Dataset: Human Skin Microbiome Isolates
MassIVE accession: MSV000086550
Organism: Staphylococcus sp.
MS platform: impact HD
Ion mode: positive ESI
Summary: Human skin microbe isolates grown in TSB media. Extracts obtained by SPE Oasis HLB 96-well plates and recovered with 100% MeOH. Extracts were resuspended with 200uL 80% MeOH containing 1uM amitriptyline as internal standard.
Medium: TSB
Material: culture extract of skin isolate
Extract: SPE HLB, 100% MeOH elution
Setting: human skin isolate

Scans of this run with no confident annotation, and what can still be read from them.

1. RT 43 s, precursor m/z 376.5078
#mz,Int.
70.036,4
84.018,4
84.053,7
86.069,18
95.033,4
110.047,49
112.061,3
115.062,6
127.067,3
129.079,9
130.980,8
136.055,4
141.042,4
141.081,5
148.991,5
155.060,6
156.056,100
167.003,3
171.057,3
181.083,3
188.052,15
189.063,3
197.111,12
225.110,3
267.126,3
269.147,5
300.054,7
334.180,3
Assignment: Likely inorganic or metal-containing ion. A better scan would help confirm this. Estimated probability 0.78.

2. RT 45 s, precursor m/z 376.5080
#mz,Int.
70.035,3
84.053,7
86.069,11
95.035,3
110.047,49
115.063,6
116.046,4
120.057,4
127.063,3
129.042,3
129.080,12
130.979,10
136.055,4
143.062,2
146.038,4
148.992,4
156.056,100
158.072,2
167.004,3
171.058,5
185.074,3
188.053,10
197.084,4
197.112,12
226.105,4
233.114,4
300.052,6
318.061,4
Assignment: Likely inorganic or metal-containing ion. A better scan would help confirm this. Estimated probability 0.76.

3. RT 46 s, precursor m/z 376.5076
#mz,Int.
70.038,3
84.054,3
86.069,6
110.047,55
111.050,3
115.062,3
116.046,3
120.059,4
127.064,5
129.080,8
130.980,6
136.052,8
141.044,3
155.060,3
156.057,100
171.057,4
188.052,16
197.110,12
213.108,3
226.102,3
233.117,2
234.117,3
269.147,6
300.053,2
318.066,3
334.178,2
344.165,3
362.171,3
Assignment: Likely inorganic or metal-containing ion. A better scan would help confirm this. Estimated probability 0.78.

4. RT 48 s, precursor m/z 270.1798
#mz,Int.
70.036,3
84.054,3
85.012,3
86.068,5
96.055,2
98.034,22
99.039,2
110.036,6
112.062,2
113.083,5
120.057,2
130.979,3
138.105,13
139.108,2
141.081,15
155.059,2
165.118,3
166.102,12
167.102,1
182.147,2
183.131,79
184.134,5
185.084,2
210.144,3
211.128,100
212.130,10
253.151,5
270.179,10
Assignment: Small ions: 98.034 C3H4N3O+. No confident formula. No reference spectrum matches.

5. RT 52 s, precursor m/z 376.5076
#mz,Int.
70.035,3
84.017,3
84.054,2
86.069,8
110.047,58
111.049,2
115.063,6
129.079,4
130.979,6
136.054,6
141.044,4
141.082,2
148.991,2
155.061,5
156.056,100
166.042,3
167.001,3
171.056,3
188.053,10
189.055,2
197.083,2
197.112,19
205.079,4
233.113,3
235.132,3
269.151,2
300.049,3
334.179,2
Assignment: Likely inorganic or metal-containing ion. A better scan would help confirm this. Estimated probability 0.78.

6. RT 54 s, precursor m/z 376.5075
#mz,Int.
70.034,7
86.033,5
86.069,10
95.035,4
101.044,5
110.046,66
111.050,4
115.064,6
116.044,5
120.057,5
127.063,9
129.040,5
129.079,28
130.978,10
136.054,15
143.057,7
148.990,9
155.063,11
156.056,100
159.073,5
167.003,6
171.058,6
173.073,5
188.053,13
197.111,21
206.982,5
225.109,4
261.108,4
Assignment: Likely inorganic or metal-containing ion. A better scan would help confirm this. Estimated probability 0.78.

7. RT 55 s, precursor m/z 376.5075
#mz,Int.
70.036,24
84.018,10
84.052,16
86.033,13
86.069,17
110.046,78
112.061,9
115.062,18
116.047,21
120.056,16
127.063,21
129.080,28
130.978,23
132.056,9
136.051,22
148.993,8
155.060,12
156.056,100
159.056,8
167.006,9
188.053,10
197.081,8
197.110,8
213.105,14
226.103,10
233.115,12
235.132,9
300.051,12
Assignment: No confident formula. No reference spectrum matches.

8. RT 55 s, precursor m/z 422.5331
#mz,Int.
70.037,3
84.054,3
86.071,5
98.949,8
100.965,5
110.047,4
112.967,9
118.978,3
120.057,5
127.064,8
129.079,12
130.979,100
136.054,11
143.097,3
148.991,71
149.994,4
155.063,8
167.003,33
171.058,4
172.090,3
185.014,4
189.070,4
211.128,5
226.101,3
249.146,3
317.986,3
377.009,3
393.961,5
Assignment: Likely inorganic or metal-containing ion. Estimated probability 0.80.

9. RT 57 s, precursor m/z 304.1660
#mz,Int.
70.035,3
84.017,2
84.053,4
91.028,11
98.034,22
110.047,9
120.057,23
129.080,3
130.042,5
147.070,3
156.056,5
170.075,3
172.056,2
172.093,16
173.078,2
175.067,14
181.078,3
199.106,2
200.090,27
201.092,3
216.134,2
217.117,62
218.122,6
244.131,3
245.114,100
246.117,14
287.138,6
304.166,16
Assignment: Probably not a sample metabolite as such: magnesium adduct ion, MgC14H29O3Cl+. Estimated probability 0.91.

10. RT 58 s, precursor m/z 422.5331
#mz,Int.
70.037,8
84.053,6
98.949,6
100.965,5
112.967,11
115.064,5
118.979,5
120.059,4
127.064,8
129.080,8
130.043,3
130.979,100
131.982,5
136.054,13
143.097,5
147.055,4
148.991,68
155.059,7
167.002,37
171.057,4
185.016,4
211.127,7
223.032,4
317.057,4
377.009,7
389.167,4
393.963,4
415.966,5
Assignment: Likely inorganic or metal-containing ion. Estimated probability 0.80.

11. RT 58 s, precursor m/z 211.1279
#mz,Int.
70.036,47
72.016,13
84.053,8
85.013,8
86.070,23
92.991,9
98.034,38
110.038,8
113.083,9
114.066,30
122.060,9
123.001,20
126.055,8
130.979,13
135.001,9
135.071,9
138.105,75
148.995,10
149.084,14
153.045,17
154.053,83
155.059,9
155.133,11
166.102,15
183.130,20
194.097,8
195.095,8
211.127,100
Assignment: Small ions: 114.066 C4H8N3O+. No confident formula. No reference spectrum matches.

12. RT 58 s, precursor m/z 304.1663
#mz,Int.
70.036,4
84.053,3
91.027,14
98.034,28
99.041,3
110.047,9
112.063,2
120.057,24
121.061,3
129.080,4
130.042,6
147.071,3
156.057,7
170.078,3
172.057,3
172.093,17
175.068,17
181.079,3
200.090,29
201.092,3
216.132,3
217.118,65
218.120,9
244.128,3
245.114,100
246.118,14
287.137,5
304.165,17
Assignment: Probably not a sample metabolite as such: magnesium adduct ion, MgC14H29O3Cl+. Estimated probability 0.91.

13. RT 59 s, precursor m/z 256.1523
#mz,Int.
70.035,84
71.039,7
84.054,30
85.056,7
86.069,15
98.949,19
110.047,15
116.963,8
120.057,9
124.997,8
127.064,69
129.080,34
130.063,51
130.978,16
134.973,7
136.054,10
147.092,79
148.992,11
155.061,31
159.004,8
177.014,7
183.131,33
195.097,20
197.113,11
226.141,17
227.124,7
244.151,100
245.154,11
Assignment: Precursor loses CH2O to 226.141. Small ions: 147.092 C9H11N2+. No confident formula. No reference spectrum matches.

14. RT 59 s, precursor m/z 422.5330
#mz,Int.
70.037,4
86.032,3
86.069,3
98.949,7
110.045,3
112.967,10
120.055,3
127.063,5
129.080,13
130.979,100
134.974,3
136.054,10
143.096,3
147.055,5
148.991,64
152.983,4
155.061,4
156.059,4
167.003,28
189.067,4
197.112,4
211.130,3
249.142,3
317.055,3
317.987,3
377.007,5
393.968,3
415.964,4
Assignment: Likely inorganic or metal-containing ion. Estimated probability 0.80.

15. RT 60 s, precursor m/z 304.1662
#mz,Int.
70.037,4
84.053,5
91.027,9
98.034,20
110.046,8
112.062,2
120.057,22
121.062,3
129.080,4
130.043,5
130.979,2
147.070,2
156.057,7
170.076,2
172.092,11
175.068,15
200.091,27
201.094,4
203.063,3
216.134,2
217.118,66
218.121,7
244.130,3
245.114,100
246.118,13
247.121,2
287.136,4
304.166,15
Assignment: Probably not a sample metabolite as such: magnesium adduct ion, MgC14H29O3Cl+. Estimated probability 0.91.
